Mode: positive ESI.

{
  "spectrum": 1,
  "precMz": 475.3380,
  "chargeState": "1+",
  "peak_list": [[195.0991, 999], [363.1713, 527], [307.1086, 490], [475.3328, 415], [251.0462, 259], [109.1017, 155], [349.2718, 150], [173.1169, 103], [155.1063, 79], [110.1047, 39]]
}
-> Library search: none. No formula scored well. Fragments with one fitting formula: 155.1063 C9H15O2+, 109.1017 C8H13+. Elutes at 428 s.

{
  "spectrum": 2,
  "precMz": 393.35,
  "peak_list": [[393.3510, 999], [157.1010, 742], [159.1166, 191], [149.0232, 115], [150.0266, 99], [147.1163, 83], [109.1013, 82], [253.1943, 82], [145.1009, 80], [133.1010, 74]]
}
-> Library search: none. No formula scored well. Fragments with one fitting formula: 159.1166 C12H15+, 157.1010 C12H13+, 147.1163 C11H15+, 145.1009 C11H13+, 133.1010 C10H13+, 109.1013 C8H13+. Elutes at 430 s.

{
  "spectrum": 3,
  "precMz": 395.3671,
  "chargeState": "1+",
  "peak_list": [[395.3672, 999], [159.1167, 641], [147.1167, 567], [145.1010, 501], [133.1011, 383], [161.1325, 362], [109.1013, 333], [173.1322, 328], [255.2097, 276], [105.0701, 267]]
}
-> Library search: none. No formula scored well. Fragments with one fitting formula: 173.1322 C13H17+, 161.1325 C12H17+, 159.1167 C12H15+, 147.1167 C11H15+, 145.1010 C11H13+, 133.1011 C10H13+, 109.1013 C8H13+, 105.0701 C8H9+. Elutes at 432 s.

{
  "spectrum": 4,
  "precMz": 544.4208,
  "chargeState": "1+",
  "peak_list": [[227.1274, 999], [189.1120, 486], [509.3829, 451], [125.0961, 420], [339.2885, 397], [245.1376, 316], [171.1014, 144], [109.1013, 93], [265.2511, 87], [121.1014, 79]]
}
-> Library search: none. No formula scored well. Fragments with one fitting formula: 171.1014 C9H15O3+, 125.0961 C8H13O+, 109.1013 C8H13+. Elutes at 434 s.

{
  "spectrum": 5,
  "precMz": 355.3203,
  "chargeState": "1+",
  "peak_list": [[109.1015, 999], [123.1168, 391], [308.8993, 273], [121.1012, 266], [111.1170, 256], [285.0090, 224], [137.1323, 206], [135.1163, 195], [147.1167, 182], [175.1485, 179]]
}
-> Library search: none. No formula scored well. Fragments with one fitting formula: 147.1167 C11H15+, 137.1323 C10H17+, 135.1163 C10H15+, 123.1168 C9H15+, 111.1170 C8H15+, 109.1015 C8H13+. Elutes at 436 s.

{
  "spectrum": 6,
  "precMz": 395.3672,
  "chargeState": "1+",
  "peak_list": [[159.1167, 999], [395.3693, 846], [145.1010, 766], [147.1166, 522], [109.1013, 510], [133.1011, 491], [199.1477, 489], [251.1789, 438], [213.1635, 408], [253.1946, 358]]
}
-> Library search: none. No formula scored well. Fragments with one fitting formula: 159.1167 C12H15+, 147.1166 C11H15+, 145.1010 C11H13+, 133.1011 C10H13+, 109.1013 C8H13+. Elutes at 438 s.

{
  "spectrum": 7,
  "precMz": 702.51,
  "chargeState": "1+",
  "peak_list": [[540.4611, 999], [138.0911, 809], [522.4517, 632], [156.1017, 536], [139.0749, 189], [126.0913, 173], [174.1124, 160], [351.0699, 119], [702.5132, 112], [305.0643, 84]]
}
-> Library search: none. No formula scored well. Fragments with one fitting formula: 174.1124 C8H16NO3+, 156.1017 C8H14NO2+, 138.0911 C8H12NO+, 126.0913 C7H12NO+. Elutes at 440 s.

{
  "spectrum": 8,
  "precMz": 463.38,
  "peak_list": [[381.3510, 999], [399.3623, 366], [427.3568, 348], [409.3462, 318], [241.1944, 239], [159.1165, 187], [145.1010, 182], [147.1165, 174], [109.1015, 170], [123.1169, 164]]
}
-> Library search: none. No formula scored well. Fragments with one fitting formula: 159.1165 C12H15+, 147.1165 C11H15+, 145.1010 C11H13+, 123.1169 C9H15+, 109.1015 C8H13+. Elutes at 440 s.

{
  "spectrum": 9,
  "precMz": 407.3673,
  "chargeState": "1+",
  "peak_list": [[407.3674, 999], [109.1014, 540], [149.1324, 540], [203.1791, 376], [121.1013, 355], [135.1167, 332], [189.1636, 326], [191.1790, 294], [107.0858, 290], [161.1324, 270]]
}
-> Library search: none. No formula scored well. Fragments with one fitting formula: 161.1324 C12H17+, 149.1324 C11H17+, 135.1167 C10H15+, 109.1014 C8H13+, 107.0858 C8H11+. Elutes at 442 s.

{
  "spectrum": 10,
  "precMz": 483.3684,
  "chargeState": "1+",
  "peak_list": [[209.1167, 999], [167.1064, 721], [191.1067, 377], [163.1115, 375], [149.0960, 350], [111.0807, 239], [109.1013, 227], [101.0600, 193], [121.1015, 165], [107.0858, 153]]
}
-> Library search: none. No formula scored well. Fragments with one fitting formula: 163.1115 C11H15O+, 149.0960 C10H13O+, 111.0807 C7H11O+, 109.1013 C8H13+, 107.0858 C8H11+, 101.0600 C5H9O2+. Elutes at 444 s.

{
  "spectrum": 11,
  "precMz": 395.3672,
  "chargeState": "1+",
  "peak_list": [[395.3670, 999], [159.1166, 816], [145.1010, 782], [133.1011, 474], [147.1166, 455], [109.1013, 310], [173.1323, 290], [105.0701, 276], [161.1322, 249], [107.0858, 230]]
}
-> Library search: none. No formula scored well. Fragments with one fitting formula: 173.1323 C13H17+, 161.1322 C12H17+, 159.1166 C12H15+, 147.1166 C11H15+, 145.1010 C11H13+, 133.1011 C10H13+, 109.1013 C8H13+, 107.0858 C8H11+, 105.0701 C8H9+. Elutes at 444 s.

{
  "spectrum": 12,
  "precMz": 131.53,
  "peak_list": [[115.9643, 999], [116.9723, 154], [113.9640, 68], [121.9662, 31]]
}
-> Likely inorganic or metal-containing ion. Elutes at 444 s.

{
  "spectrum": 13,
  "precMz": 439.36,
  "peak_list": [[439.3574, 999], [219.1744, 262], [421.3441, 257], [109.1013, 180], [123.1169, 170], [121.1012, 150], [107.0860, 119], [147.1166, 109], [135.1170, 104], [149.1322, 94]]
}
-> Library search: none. No formula scored well. Fragments with one fitting formula: 149.1322 C11H17+, 147.1166 C11H15+, 135.1170 C10H15+, 123.1169 C9H15+, 109.1013 C8H13+, 107.0860 C8H11+. Elutes at 445 s.

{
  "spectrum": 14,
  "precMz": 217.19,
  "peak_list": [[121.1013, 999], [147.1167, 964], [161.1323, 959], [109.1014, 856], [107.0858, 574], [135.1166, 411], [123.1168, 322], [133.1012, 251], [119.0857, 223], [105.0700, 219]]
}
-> The ion at 109.1014 would be the monomer if this is a proton-bound dimer. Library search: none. No formula scored well. Elutes at 447 s.

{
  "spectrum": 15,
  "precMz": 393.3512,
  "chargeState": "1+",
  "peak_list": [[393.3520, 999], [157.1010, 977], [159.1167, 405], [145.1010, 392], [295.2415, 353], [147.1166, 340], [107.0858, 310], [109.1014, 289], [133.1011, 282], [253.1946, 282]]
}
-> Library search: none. No formula scored well. Fragments with one fitting formula: 159.1167 C12H15+, 157.1010 C12H13+, 147.1166 C11H15+, 145.1010 C11H13+, 133.1011 C10H13+, 109.1014 C8H13+, 107.0858 C8H11+. Elutes at 449 s.

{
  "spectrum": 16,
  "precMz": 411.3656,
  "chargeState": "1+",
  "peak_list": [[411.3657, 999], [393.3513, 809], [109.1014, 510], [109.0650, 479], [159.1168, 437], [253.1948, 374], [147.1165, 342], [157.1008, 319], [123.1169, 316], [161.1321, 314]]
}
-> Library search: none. No formula scored well. Fragments with one fitting formula: 161.1321 C12H17+, 159.1168 C12H15+, 157.1008 C12H13+, 147.1165 C11H15+, 123.1169 C9H15+, 109.1014 C8H13+, 109.0650 C7H9O+. Elutes at 449 s.

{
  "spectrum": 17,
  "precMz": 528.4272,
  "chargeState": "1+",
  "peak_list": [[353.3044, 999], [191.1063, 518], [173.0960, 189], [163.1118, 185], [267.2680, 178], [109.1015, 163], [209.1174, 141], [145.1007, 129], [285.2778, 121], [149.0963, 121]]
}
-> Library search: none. No formula scored well. Fragments with one fitting formula: 163.1118 C11H15O+, 149.0963 C10H13O+, 145.1007 C11H13+, 109.1015 C8H13+. Elutes at 449 s.

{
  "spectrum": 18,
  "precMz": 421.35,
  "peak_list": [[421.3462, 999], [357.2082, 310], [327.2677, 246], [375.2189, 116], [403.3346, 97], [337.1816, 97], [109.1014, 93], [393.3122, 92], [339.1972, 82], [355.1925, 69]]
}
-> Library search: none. No formula scored well. Fragments with one fitting formula: 109.1014 C8H13+. Elutes at 449 s.

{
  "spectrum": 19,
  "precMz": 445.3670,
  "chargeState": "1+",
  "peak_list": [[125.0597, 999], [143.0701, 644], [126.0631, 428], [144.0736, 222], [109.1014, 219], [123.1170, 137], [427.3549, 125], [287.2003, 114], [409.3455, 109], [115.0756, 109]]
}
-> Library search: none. No formula scored well. Fragments with one fitting formula: 143.0701 C7H11O3+, 125.0597 C7H9O2+, 123.1170 C9H15+, 115.0756 C6H11O2+, 109.1014 C8H13+. Elutes at 451 s.

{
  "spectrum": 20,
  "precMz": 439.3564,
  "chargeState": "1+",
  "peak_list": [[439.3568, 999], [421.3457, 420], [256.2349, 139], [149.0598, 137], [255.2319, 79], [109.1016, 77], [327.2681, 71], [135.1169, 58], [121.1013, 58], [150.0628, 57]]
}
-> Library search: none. No formula scored well. Fragments with one fitting formula: 135.1169 C10H15+, 109.1016 C8H13+. Elutes at 452 s.

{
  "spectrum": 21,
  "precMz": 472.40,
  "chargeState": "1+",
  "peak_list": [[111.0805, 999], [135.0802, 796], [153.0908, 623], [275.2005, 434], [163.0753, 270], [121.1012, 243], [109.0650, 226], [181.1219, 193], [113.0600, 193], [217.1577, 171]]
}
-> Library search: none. No formula scored well. Fragments with one fitting formula: 135.0802 C9H11O+, 113.0600 C6H9O2+, 111.0805 C7H11O+, 109.0650 C7H9O+. Elutes at 454 s.

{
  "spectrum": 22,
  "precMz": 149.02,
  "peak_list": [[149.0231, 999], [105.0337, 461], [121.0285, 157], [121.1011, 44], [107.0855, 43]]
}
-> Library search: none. No formula scored well. Elutes at 454 s.

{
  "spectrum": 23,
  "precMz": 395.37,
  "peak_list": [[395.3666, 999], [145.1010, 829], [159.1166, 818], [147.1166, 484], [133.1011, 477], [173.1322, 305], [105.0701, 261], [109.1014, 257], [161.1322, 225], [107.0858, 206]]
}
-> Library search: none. No formula scored well. Fragments with one fitting formula: 173.1322 C13H17+, 161.1322 C12H17+, 159.1166 C12H15+, 147.1166 C11H15+, 145.1010 C11H13+, 133.1011 C10H13+, 109.1014 C8H13+, 107.0858 C8H11+, 105.0701 C8H9+. Elutes at 455 s.

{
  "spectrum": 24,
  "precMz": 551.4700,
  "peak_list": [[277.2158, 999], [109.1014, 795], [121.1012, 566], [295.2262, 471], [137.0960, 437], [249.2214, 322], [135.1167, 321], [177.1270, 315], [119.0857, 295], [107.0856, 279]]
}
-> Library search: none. No formula scored well. Fragments with one fitting formula: 137.0960 C9H13O+, 135.1167 C10H15+, 119.0857 C9H11+, 109.1014 C8H13+, 107.0856 C8H11+. Elutes at 459 s.

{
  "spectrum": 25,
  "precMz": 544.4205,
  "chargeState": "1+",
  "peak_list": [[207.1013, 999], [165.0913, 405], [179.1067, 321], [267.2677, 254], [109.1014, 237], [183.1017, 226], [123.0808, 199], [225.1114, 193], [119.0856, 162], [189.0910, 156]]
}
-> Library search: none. No formula scored well. Fragments with one fitting formula: 165.0913 C10H13O2+, 123.0808 C8H11O+, 119.0856 C9H11+, 109.1014 C8H13+. Elutes at 461 s.

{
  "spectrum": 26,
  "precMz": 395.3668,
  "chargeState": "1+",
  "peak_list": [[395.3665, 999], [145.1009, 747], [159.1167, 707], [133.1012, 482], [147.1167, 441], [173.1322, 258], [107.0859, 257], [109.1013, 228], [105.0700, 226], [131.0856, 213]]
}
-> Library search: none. No formula scored well. Fragments with one fitting formula: 173.1322 C13H17+, 159.1167 C12H15+, 147.1167 C11H15+, 145.1009 C11H13+, 133.1012 C10H13+, 131.0856 C10H11+, 109.1013 C8H13+, 107.0859 C8H11+, 105.0700 C8H9+. Elutes at 461 s.

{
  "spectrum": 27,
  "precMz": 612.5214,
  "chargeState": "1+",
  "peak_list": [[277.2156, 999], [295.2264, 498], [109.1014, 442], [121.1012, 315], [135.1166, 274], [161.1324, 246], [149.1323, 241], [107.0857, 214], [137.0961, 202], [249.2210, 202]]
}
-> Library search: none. No formula scored well. Fragments with one fitting formula: 161.1324 C12H17+, 149.1323 C11H17+, 137.0961 C9H13O+, 135.1166 C10H15+, 109.1014 C8H13+, 107.0857 C8H11+. Elutes at 461 s.

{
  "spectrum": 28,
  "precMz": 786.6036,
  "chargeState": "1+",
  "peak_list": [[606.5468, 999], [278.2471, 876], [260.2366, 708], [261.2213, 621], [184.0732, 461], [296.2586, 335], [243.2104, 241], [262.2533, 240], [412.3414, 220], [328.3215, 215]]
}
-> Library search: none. No formula scored well. Elutes at 463 s.

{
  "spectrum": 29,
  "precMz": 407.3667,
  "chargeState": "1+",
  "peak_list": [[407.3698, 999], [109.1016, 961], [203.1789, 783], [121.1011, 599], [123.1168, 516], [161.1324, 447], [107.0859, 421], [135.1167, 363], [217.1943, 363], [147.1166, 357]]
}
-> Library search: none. No formula scored well. Fragments with one fitting formula: 161.1324 C12H17+, 147.1166 C11H15+, 135.1167 C10H15+, 123.1168 C9H15+, 109.1016 C8H13+, 107.0859 C8H11+. Elutes at 463 s.

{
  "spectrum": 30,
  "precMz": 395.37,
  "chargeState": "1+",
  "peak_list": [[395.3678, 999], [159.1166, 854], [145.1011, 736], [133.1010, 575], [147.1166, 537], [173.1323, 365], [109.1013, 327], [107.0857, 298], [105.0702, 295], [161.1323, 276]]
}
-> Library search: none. No formula scored well. Fragments with one fitting formula: 173.1323 C13H17+, 161.1323 C12H17+, 159.1166 C12H15+, 147.1166 C11H15+, 145.1011 C11H13+, 133.1010 C10H13+, 109.1013 C8H13+, 107.0857 C8H11+, 105.0702 C8H9+. Elutes at 467 s.

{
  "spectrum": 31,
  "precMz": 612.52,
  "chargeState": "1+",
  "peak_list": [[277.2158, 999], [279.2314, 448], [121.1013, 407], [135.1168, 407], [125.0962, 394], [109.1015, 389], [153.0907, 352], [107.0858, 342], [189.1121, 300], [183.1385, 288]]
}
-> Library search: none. No formula scored well. Fragments with one fitting formula: 135.1168 C10H15+, 125.0962 C8H13O+, 109.1015 C8H13+, 107.0858 C8H11+. Elutes at 467 s.

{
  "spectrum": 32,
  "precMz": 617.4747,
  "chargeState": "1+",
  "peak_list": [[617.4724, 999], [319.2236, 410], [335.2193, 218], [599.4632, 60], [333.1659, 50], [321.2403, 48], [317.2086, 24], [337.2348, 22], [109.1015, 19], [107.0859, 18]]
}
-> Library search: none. No formula scored well. Elutes at 469 s.

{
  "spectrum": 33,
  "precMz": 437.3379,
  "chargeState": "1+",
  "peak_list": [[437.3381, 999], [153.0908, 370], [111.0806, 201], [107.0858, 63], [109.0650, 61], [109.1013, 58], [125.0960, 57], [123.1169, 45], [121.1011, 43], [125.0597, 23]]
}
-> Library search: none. No formula scored well. Fragments with one fitting formula: 125.0960 C8H13O+, 125.0597 C7H9O2+, 123.1169 C9H15+, 111.0806 C7H11O+, 109.1013 C8H13+, 109.0650 C7H9O+, 107.0858 C8H11+. Elutes at 470 s.

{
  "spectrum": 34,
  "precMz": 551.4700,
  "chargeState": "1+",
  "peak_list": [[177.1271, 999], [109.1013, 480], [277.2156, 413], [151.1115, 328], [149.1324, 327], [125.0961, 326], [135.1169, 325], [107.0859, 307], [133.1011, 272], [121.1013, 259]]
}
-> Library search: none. No formula scored well. Fragments with one fitting formula: 151.1115 C10H15O+, 149.1324 C11H17+, 135.1169 C10H15+, 133.1011 C10H13+, 125.0961 C8H13O+, 109.1013 C8H13+, 107.0859 C8H11+. Elutes at 471 s.

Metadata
Organisms in the study include: Homo sapiens, Felis catus
Instrument: qExactive
Study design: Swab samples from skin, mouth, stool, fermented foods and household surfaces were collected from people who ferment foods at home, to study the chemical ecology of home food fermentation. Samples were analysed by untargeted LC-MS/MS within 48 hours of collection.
Extract: 70% methanol swab extract
Method: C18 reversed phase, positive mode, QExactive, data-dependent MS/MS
Title: Fermentation Festival Samples GNPS
Keywords: Fermentation
